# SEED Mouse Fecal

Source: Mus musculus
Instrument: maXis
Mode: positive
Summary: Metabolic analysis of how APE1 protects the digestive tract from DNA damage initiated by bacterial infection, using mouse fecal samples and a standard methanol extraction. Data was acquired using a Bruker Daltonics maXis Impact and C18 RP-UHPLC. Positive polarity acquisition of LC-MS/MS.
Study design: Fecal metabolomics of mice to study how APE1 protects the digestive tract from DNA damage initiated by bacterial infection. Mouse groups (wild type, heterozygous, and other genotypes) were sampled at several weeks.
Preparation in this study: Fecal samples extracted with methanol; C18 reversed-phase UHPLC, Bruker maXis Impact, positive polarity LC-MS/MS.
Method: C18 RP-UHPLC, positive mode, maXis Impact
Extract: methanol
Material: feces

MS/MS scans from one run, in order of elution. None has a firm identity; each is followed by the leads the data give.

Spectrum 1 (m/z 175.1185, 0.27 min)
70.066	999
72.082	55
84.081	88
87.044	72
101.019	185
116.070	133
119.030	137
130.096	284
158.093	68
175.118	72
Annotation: Likely Arginine, NC(N)=NCCCC(N)C(=O)O (C6H14N4O2, [M+H]+). Estimated probability 0.80.
Fragment ions: m/z 70.066 C4H8N+ (C2H7N3O2 lost); m/z 72.082 C4H10N+ (C2H5N3O2 lost); m/z 84.081 C5H10N+ (CH5N3O2 lost); m/z 87.044 C4H7O2+ (C2H8N4 lost); m/z 116.070 C5H10NO2+ (piece *CCCC(N)C(=O)O); m/z 130.096 C5H12N3O+ (CH3NO lost); m/z 158.093 C6H12N3O2+ (NH3 lost); m/z 175.118 precursor
Chance of each structure for C6H14N4O2 [M+H]+: Arginine, NC(N)=NCCCC(N)C(=O)O (0.80); not listed (0.20)

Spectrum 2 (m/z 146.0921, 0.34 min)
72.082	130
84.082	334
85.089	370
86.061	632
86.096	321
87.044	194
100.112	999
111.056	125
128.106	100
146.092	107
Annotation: The ion is C5H12N3O2+.

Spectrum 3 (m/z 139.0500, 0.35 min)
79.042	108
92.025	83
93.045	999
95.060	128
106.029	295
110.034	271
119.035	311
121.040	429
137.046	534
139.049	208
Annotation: Likely Urocanic acid, O=C(O)C=Cc1cnc[nH]1 (C6H6N2O2, [M+H]+). Estimated probability 0.82.
Fragment ions: m/z 93.045 C5H5N2+ (CH2O2 lost); m/z 95.060 C5H7N2+ (CO2 lost); m/z 121.040 C6H5N2O+ (H2O lost)
Chance of each structure for C6H6N2O2 [M+H]+: Urocanic acid, O=C(O)C=Cc1cnc[nH]1 (0.82); 2-(1H-pyrimidin-6-ylidene)acetic acid, O=C(O)C=C1C=CN=CN1 (0.06); not listed (0.12)

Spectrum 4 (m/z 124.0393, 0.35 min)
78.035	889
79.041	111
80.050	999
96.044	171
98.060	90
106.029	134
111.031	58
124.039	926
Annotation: Likely nicotinic acid, O=C(O)c1cccnc1 (C6H5NO2, [M+H]+). Class: Pyridines and derivatives. Estimated probability 0.80.
Fragment ions: m/z 78.035 C5H4N+ (CH2O2 lost); m/z 80.050 C5H6N+ (CO2 lost); m/z 96.044 C5H6NO+ (CO lost); m/z 106.029 C6H4NO+ (H2O lost); m/z 124.039 precursor
Chance of each structure for C6H5NO2 [M+H]+: nicotinic acid, O=C(O)c1cccnc1 (0.80); not listed (0.20)

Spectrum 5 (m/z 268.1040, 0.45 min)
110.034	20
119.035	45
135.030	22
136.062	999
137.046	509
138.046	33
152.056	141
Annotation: Tentatively Adenosine, Nc1ncnc2c1ncn2C1OC(CO)C(O)C1O (C10H13N5O4, [M+H]+). Estimated probability 0.65.
Fragment ions: m/z 136.062 C5H6N5+ (C5H8O4 lost); m/z 137.046 C5H5N4O+ (C5H9NO3 lost); m/z 152.056 C5H6N5O+ (C5H8O3 lost)
Chance of each structure for C10H13N5O4 [M+H]+: Adenosine, Nc1ncnc2c1ncn2C1OC(CO)C(O)C1O (0.65); 2'-Deoxyguanosine, N=c1nc(O)c2ncn(C3CC(O)C(CO)O3)c2[nH]1 (0.03); not listed (0.32)

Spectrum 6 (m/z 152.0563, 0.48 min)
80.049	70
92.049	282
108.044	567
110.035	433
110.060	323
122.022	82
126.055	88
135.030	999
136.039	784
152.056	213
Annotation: The ion is C5H6N5O+. This scan alone may not settle the call. Estimated probability 0.97.
Fragment ions: m/z 110.035 C4H4N3O+ (CH2N2 lost); m/z 135.030 C5H3N4O+ (NH3 lost); m/z 152.056 precursor

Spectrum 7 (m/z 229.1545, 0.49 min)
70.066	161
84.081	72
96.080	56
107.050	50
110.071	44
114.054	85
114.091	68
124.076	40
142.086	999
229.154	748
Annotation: Tentatively Tmap, CC(C(=O)N1CCCC1C(=O)[O-])[N+](C)(C)C (C11H21N2O3, [M]+). Estimated probability 0.65.
Fragment ions: m/z 70.066 C4H8N+ (C7H13NO3 lost); m/z 84.081 C5H10N+ (C6H11NO3 lost); m/z 96.080 C6H10N+ (C5H11NO3 lost); m/z 107.050 C7H7O+ (C4H14N2O2 lost); m/z 114.054 C5H8NO2+ (C6H13NO lost); m/z 114.091 C6H12NO+ (C5H9NO2 lost); m/z 124.076 C7H10NO+ (C4H11NO2 lost); m/z 142.086 C7H12NO2+ (C4H9NO lost); m/z 229.154 precursor
Chance of each structure: Tmap, CC(C(=O)N1CCCC1C(=O)[O-])[N+](C)(C)C as [M]+ (0.65); C[N+](C)(C)CCC(=O)N1CCCC1C(=O)O as [M]+ (in silico) (0.03); not listed (0.32)

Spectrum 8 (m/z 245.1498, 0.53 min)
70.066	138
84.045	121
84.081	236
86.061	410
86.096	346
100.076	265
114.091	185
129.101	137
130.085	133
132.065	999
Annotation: Best ion formula, uncertain: C11H21N2O4+. Estimated probability 0.54.
Fragment ions: m/z 70.066 C4H8N+ (C7H13NO4 lost); m/z 84.045 C4H6NO+ (C7H15NO3 lost); m/z 84.081 C5H10N+ (C6H11NO4 lost); m/z 86.061 C4H8NO+ (C7H13NO3 lost); m/z 86.096 C5H12N+ (C6H9NO4 lost); m/z 100.076 C5H10NO+ (C6H11NO3 lost); m/z 114.091 C6H12NO+ (C5H9NO3 lost); m/z 129.101 C6H13N2O+ (C5H8O3 lost); m/z 130.085 C6H12NO2+ (C5H9NO2 lost); m/z 132.065 C5H10NO3+ (C6H11NO lost)
Chance of each structure for C11H20N2O4 [M+H]+: isoleucyl-hydroxyproline, CCC(C)C(N)C(=O)N1CC(O)CC1C(=O)O (0.16); CC(C)CC(N)C(=O)N1CC(O)CC1C(=O)O (0.15); not listed (0.69)

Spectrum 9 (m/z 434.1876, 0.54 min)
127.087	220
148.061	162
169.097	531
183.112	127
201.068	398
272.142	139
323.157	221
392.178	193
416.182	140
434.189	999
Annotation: C17H32N5O4S2+; most likely C17H31N5O4S2 as [M+H]+. No structure assigned. This scan alone may not settle the call. Estimated probability 0.78.
Fragment ions: m/z 127.087 C6H11N2O+; m/z 169.097 C8H13N2O2+; m/z 183.112 C9H15N2O2+; m/z 272.142 C12H22N3O2S+ (C5H10N2O2S lost); m/z 323.157 C12H27N4O2S2+ (C5H5NO2 lost); m/z 392.178 C15H30N5O3S2+ (C2H2O lost); m/z 434.189 precursor

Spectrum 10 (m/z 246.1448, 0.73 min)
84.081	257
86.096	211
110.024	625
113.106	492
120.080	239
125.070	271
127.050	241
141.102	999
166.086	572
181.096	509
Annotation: [M+H]+ of C10H19N3O4; a weak lead is Asn-Leu, CC(C)CC(NC(=O)C(N)CC(N)=O)C(=O)O or something close to it. Estimated probability 0.52.
Fragment ions: m/z 84.081 C5H10N+ (C5H10N2O4 lost); m/z 86.096 C5H12N+ (C5H8N2O4 lost); m/z 110.024 C5H4NO2+ (C5H16N2O2 lost); m/z 113.106 C6H13N2+ (C4H7NO4 lost); m/z 120.080 C8H10N+ (C2H10N2O4 lost); m/z 125.070 C6H9N2O+ (C4H11NO3 lost); m/z 127.050 C5H7N2O2+ (C5H13NO2 lost); m/z 141.102 C7H13N2O+ (C3H7NO3 lost); m/z 166.086 C9H12NO2+ (CH8N2O2 lost); m/z 181.096 C9H13N2O2+ (CH7NO2 lost)
Chance of each structure for C10H19N3O4 [M+H]+: Asn-Leu, CC(C)CC(NC(=O)C(N)CC(N)=O)C(=O)O (0.52); not listed (0.48)

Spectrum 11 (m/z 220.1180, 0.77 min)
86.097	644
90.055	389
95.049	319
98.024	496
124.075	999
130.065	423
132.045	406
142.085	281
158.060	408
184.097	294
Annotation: Likely pantothenic acid, CC(C)(CO)C(O)C(=O)NCCC(=O)O (C9H17NO5, [M+H]+). Estimated probability 0.80.
Fragment ions: m/z 86.097 C5H12N+ (C4H6O5 lost); m/z 90.055 C3H8NO2+ (C6H10O3 lost); m/z 95.049 C6H7O+ (C3H11NO4 lost); m/z 98.024 C4H4NO2+ (C5H14O3 lost); m/z 124.075 C7H10NO+ (C2H8O4 lost); m/z 130.065 C9H8N+ (H10O5 lost); m/z 132.045 C8H6NO+ (CH12O4 lost); m/z 142.085 C7H12NO2+ (C2H6O3 lost); m/z 184.097 C9H14NO3+ (2 H2O lost)
Chance of each structure for C9H17NO5 [M+H]+: pantothenic acid, CC(C)(CO)C(O)C(=O)NCCC(=O)O (0.80); 3-[(3,5-dihydroxy-3-methylpentanoyl)amino]propanoic acid, CC(O)(CCO)CC(=O)NCCC(=O)O (0.03); not listed (0.17)

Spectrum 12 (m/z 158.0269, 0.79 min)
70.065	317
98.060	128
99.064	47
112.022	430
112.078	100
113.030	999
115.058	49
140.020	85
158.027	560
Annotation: Likely Cc1ncsc1CC(=O)O (C6H7NO2S, [M+H]+). Estimated probability 0.72.
Fragment ions: m/z 70.065 C4H8N+ (C2O2S lost); m/z 98.060 C5H8NO+ (COS lost); m/z 112.022 C5H6NS+ (CH2O2 lost); m/z 158.027 precursor
Chance of each structure for C6H7NO2S [M+H]+: Cc1ncsc1CC(=O)O (0.72); not listed (0.28)

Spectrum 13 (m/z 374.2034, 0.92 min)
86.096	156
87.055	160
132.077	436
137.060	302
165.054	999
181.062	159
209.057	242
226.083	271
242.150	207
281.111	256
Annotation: C15H28N5O6+; most likely C15H27N5O6 as [M+H]+. No structure assigned. This scan alone may not settle the call. Estimated probability 0.74.
Fragment ions: m/z 86.096 C5H12N+; m/z 87.055 C3H7N2O+; m/z 132.077 C4H10N3O2+; m/z 137.060 C8H9O2+; m/z 165.054 C9H9O3+; m/z 181.062 C8H9N2O3+ (C7H19N3O3 lost); m/z 242.150 C11H20N3O3+ (C4H8N2O3 lost); m/z 281.111 C13H17N2O5+ (C2H11N3O lost)
Chance of each structure for C15H27N5O6 [M+H]+: Asn-Gln-Ile, CCC(C)C(NC(=O)C(CCC(N)=O)NC(=O)C(N)CC(N)=O)C(=O)O (0.15); Asn-Gln-Leu, CC(C)CC(NC(=O)C(CCC(N)=O)NC(=O)C(N)CC(N)=O)C(=O)O (0.08); not listed (0.77)

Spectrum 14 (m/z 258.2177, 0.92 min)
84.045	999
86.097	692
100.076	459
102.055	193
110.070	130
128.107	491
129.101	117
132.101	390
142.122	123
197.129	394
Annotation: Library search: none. Formula candidates: C13H28N3O2+ 0.61. The first would be C13H27N3O2 as [M+H]+. Assuming C13H28N3O2+: fragments: 142.122 C8H16NO+, 132.101 C6H14NO2+, 129.101 C6H13N2O+, 128.107 C7H14NO+, 110.070 C5H8N3+, 102.055 C4H8NO2+, 100.076 C5H10NO+, 86.097 C5H12N+, 84.045 C4H6NO+.

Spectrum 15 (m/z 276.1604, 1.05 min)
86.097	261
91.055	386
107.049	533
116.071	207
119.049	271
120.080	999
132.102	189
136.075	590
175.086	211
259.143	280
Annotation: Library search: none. Formula candidates: C13H26NO3S+ 0.34; C16H22NO3+ 0.26. Fragments with one fitting formula: 116.071 C5H10NO2+, 86.097 C5H12N+.

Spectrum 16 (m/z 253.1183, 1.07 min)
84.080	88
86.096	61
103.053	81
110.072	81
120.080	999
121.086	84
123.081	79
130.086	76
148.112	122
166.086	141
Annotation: [M+H]+ of C12H16N2O4; a weak lead is Ser-phe, NC(CO)C(=O)NC(Cc1ccccc1)C(=O)O or something close to it. Class: Carboxylic acids and derivatives. Estimated probability 0.64.
Fragment ions: m/z 84.080 C5H10N+ (C7H7NO4 lost); m/z 86.096 C5H12N+ (C7H5NO4 lost); m/z 103.053 C8H7+ (C4H10N2O4 lost); m/z 120.080 C8H10N+ (C4H7NO4 lost); m/z 123.081 C8H11O+ (C4H6N2O3 lost); m/z 130.086 C6H12NO2+ (C6H5NO2 lost); m/z 148.112 C10H14N+ (C2H3NO4 lost); m/z 166.086 C9H12NO2+ (C3H5NO2 lost)
Chance of each structure for C12H16N2O4 [M+H]+: Ser-phe, NC(CO)C(=O)NC(Cc1ccccc1)C(=O)O (0.38); H-Phe-Ser-OH, NC(Cc1ccccc1)C(=O)NC(CO)C(=O)O (0.03); not listed (0.59)

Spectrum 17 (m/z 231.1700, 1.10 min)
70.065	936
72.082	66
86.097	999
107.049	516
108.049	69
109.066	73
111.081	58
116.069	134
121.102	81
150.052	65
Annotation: [M+H]+ of C11H22N2O3; a weak lead is H-Ile-Val-OH, CCC(C)C(N)C(=O)NC(C(=O)O)C(C)C or something close to it. Estimated probability 0.55.
Fragment ions: m/z 70.065 C4H8N+ (C7H15NO3 lost); m/z 72.082 C4H10N+ (C7H13NO3 lost); m/z 86.097 C5H12N+ (C6H11NO3 lost); m/z 107.049 C7H7O+ (C4H16N2O2 lost); m/z 109.066 C7H9O+ (C4H14N2O2 lost); m/z 111.081 C7H11O+ (C4H12N2O2 lost); m/z 116.069 C5H10NO2+ (C6H13NO lost); m/z 121.102 C9H13+ (C2H10N2O3 lost)
Chance of each structure for C11H22N2O3 [M+H]+: H-Ile-Val-OH, CCC(C)C(N)C(=O)NC(C(=O)O)C(C)C (0.11); Leucylvaline, CC(C)CC(N)C(=O)NC(C(=O)O)C(C)C (0.09); not listed (0.80)

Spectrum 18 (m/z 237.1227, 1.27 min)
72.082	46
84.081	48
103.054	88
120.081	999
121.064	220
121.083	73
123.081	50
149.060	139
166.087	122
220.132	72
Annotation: C12H17N2O3+; most likely C12H16N2O3 as [M+H]+. No structure assigned. Class: Carboxylic acids and derivatives. This scan alone may not settle the call. Estimated probability 0.90.
Fragment ions: m/z 72.082 C4H10N+ (C8H7NO3 lost); m/z 84.081 C5H10N+ (C7H7NO3 lost); m/z 103.054 C8H7+ (C4H10N2O3 lost); m/z 120.081 C8H10N+ (C4H7NO3 lost); m/z 121.064 C8H9O+ (C4H8N2O2 lost); m/z 123.081 C8H11O+ (C4H6N2O2 lost); m/z 149.060 C9H9O2+ (C3H8N2O lost); m/z 166.087 C9H12NO2+ (C3H5NO lost)
Chance of each structure for C12H16N2O3 [M+H]+: Ala-phe, CC(N)C(=O)NC(Cc1ccccc1)C(=O)O (0.15); not listed (0.85)

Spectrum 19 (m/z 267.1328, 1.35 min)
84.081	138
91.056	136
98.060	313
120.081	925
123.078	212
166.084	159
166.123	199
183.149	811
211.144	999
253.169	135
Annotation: C13H19N2O4+; most likely C13H18N2O4 as [M+H]+. No structure assigned. Estimated probability 0.86.
Fragment ions: m/z 84.081 C5H10N+ (C8H9NO4 lost); m/z 91.056 C7H7+ (C6H12N2O4 lost); m/z 98.060 C5H8NO+ (C8H11NO3 lost); m/z 120.081 C8H10N+ (C5H9NO4 lost); m/z 123.078 C8H11O+ (C5H8N2O3 lost); m/z 166.084 C9H12NO2+ (C4H7NO2 lost); m/z 166.123 C10H16NO+ (C3H3NO3 lost); m/z 183.149 C10H19N2O+ (C3O3 lost); m/z 211.144 C11H19N2O2+ (C2O2 lost)
Chance of each structure for C13H18N2O4 [M+H]+: H-Thr-Phe-OH, CC(O)C(N)C(=O)NC(Cc1ccccc1)C(=O)O (0.20); not listed (0.80)

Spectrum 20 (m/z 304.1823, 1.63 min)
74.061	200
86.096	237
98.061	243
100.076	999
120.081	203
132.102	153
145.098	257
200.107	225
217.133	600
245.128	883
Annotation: Best ion formula, uncertain: C13H26N3O5+. This scan alone may not settle the call. Estimated probability 0.65.
Fragment ions: m/z 74.061 C3H8NO+; m/z 86.096 C5H12N+; m/z 98.061 C5H8NO+; m/z 100.076 C5H10NO+; m/z 120.081 C8H10N+ (C5H16N2O5 lost); m/z 132.102 C6H14NO2+ (C7H12N2O3 lost); m/z 145.098 C6H13N2O2+ (C7H13NO3 lost)

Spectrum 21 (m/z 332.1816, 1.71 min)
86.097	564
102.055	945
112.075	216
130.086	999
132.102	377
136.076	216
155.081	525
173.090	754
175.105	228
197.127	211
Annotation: C14H26N3O6+; most likely C14H25N3O6 as [M+H]+. No structure assigned. Estimated probability 0.83.
Fragment ions: m/z 86.097 C5H12N+; m/z 102.055 C4H8NO2+; m/z 112.075 C6H10NO+; m/z 130.086 C6H12NO2+; m/z 132.102 C6H14NO2+; m/z 136.076 C8H10NO+ (C6H16N2O5 lost); m/z 155.081 C7H11N2O2+ (C7H15NO4 lost); m/z 173.090 C7H13N2O3+ (C7H13NO3 lost); m/z 175.105 C7H15N2O3+ (C7H11NO3 lost); m/z 197.127 C10H17N2O2+ (C4H9NO4 lost)

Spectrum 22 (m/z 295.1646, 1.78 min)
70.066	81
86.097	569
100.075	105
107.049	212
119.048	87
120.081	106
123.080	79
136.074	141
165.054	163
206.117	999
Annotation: [M+H]+ of C15H22N2O4; a weak lead is H-Leu-Tyr-OH, CC(C)CC(N)C(=O)NC(Cc1ccc(O)cc1)C(=O)O or something close to it. This scan alone may not settle the call. Estimated probability 0.52.
Fragment ions: m/z 70.066 C4H8N+; m/z 86.097 C5H12N+; m/z 100.075 C5H10NO+ (C10H13NO3 lost); m/z 107.049 C7H7O+ (C8H16N2O3 lost); m/z 119.048 C8H7O+ (C7H16N2O3 lost); m/z 120.081 C8H10N+ (C7H13NO4 lost); m/z 123.080 C8H11O+ (C7H12N2O3 lost); m/z 136.074 C8H10NO+ (C7H13NO3 lost); m/z 165.054 C9H9O3+ (C6H14N2O lost); m/z 206.117 C12H16NO2+ (C3H7NO2 lost)
Chance of each structure for C15H22N2O4 [M+H]+: H-Leu-Tyr-OH, CC(C)CC(N)C(=O)NC(Cc1ccc(O)cc1)C(=O)O (0.52); Ile-Tyr, CCC(C)C(N)C(=O)NC(Cc1ccc(O)cc1)C(=O)O (0.08); not listed (0.40)

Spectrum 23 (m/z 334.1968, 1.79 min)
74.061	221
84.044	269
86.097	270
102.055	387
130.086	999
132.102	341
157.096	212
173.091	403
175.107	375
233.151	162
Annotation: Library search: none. Formula candidates: C14H28N3O6+ 0.11. Fragments with one fitting formula: 102.055 C4H8NO2+, 86.097 C5H12N+, 74.061 C3H8NO+.

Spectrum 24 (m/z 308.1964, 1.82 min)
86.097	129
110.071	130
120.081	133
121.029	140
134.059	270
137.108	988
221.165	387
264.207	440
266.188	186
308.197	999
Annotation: C16H26N3O3+; most likely C16H25N3O3 as [M+H]+. No structure assigned. This scan alone may not settle the call. Estimated probability 0.76.
Fragment ions: m/z 86.097 C5H12N+; m/z 110.071 C5H8N3+ (C11H18O3 lost); m/z 120.081 C8H10N+ (C8H16N2O3 lost); m/z 121.029 C7H5O2+ (C9H21N3O lost); m/z 134.059 C8H8NO+ (C8H18N2O2 lost); m/z 137.108 C8H13N2+ (C8H13NO3 lost); m/z 221.165 C13H21N2O+ (C3H5NO2 lost); m/z 264.207 C15H26N3O+ (CO2 lost); m/z 266.188 C14H24N3O2+ (C2H2O lost); m/z 308.197 precursor

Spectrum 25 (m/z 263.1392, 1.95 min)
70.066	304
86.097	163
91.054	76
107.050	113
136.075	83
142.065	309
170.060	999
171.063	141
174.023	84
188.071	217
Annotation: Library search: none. Formula candidates: C14H19N2O3+ 0.27. Fragments with one fitting formula: 86.097 C5H12N+, 70.066 C4H8N+.

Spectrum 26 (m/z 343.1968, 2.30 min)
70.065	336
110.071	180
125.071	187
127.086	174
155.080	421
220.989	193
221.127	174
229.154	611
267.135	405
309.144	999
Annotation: C15H27N4O5+; most likely C15H26N4O5 as [M+H]+. No structure assigned. Estimated probability 0.93.
Fragment ions: m/z 70.065 C4H8N+; m/z 110.071 C5H8N3+; m/z 125.071 C6H9N2O+; m/z 127.086 C6H11N2O+; m/z 155.080 C7H11N2O2+ (C8H16N2O3 lost); m/z 221.127 C12H17N2O2+ (C3H10N2O3 lost); m/z 229.154 C11H21N2O3+ (C4H6N2O2 lost); m/z 267.135 C13H19N2O4+ (C2H8N2O lost)

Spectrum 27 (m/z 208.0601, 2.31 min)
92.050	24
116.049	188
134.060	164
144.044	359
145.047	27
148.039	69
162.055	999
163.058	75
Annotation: The ion is C10H10NO4+. This scan alone may not settle the call. Estimated probability 0.98.
Fragment ions: m/z 116.049 C8H6N+ (C2H4O4 lost); m/z 134.060 C8H8NO+ (C2H2O3 lost); m/z 144.044 C9H6NO+ (CH2O2 + H2O lost); m/z 148.039 C8H6NO2+ (C2H4O2 lost); m/z 162.055 C9H8NO2+ (CH2O2 lost)

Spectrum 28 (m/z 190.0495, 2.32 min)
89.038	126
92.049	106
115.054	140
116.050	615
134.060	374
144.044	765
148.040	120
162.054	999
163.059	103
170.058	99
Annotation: Reads as metal adduct ion. Estimated probability 0.68.

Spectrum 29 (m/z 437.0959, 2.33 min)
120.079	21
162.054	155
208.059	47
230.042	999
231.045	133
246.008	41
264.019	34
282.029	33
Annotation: Best ion formula, uncertain: C20H18N2NaO8+. Estimated probability 0.87.
Fragment ions: m/z 162.054 C9H8NO2+

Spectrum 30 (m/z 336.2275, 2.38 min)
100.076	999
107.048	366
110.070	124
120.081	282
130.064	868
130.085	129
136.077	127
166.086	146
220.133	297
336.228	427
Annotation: C18H30N3O3+; most likely C18H29N3O3 as [M+H]+. No structure assigned. Class: Phenols. This scan alone may not settle the call. Estimated probability 0.91.
Fragment ions: m/z 100.076 C5H10NO+; m/z 107.048 C7H7O+; m/z 110.070 C5H8N3+; m/z 120.081 C8H10N+; m/z 130.064 C9H8N+; m/z 130.085 C6H12NO2+; m/z 166.086 C9H12NO2+ (C9H18N2O lost); m/z 220.133 C13H18NO2+ (C5H12N2O lost); m/z 336.228 precursor
Chance of each structure for C18H29N3O3 [M+H]+: CC(=O)NCCCCNCCCNC(=O)CCc1ccc(O)cc1 (in silico) (0.20); not listed (0.80)

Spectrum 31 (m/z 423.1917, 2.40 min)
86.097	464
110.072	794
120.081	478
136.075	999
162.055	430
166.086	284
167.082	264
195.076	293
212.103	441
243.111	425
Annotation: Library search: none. Formula candidates: C24H27N2O5+ 0.33; C21H31N2O5S+ 0.12. Fragments with one fitting formula: 86.097 C5H12N+.

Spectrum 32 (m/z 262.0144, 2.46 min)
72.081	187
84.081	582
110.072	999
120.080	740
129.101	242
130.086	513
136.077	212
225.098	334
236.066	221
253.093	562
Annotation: The ion is C10H9NNaO4S+. Another ion of the same compound would help confirm this. Some main peaks are unassigned, so the spectrum may be mixed.

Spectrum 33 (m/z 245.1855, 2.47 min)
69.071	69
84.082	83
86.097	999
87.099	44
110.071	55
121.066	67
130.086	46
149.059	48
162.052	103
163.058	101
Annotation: C12H25N2O3+; most likely C12H24N2O3 as [M+H]+. No structure assigned. Estimated probability 0.81.
Fragment ions: m/z 69.071 C5H9+ (C7H16N2O3 lost); m/z 84.082 C5H10N+ (C7H15NO3 lost); m/z 86.097 C5H12N+ (C7H13NO3 lost); m/z 130.086 C6H12NO2+ (C6H13NO lost)

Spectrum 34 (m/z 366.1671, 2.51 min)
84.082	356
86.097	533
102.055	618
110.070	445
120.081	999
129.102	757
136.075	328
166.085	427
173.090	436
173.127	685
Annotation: [M+H]+ of C17H23N3O6; a weak lead is Ala-Phe-Glu, CC(N)C(=O)NC(Cc1ccccc1)C(=O)NC(CCC(=O)O)C(=O)O or something close to it. This scan alone may not settle the call. Estimated probability 0.51.
Fragment ions: m/z 84.082 C5H10N+; m/z 86.097 C5H12N+; m/z 102.055 C4H8NO2+; m/z 110.070 C5H8N3+; m/z 120.081 C8H10N+; m/z 129.102 C6H13N2O+; m/z 136.075 C8H10NO+; m/z 166.085 C9H12NO2+; m/z 173.090 C7H13N2O3+ (C10H11NO3 lost); m/z 173.127 C8H17N2O2+ (C9H7NO4 lost)
